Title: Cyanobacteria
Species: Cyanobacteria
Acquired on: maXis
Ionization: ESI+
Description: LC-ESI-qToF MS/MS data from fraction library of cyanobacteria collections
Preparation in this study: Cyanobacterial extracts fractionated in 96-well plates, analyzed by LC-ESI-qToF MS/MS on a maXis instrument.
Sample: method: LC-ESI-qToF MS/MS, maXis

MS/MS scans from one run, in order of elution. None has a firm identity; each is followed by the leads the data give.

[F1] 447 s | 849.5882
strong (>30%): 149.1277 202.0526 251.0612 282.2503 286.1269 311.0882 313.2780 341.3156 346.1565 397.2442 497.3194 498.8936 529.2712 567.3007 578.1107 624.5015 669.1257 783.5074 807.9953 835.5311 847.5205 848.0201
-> Best ion formula, uncertain: C45H86O12P+.

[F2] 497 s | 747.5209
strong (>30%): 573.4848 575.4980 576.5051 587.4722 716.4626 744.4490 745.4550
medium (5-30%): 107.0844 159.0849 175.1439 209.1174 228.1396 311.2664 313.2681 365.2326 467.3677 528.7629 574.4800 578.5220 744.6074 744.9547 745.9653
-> Best ion formula, uncertain: C40H76O10P+.

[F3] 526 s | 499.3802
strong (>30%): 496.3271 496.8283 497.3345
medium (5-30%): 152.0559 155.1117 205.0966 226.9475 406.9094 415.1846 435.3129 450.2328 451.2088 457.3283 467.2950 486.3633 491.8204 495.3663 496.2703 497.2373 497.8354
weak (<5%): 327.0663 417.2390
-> Best ion formula, uncertain: C32H51O4+. This ion alone may not settle the call. Some main peaks are unassigned, so the spectrum may be mixed.

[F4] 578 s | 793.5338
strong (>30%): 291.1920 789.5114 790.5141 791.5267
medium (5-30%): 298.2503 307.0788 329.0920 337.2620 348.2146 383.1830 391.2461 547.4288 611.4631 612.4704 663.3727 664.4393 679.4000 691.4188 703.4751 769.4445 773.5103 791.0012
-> Best ion formula, uncertain: C39H78NaO14+. This ion alone may not settle the call.

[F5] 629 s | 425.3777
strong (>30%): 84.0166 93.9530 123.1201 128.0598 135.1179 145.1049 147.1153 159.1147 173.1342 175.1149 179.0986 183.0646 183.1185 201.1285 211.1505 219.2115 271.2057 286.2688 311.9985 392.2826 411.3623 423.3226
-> Best ion formula, uncertain: C30H49O+.

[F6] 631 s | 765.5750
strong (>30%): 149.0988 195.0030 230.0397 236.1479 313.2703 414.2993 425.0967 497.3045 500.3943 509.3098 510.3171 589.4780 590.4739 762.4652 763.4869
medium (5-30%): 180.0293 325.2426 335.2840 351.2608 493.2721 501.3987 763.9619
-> Main product ions: 500.3943 C28H54NO6+, 313.2703 C19H37O3+, 236.1479 C10H22NO5+. Tentatively the lipid PS O-34:1 (C40H78NO9P, [M+NH4]+).
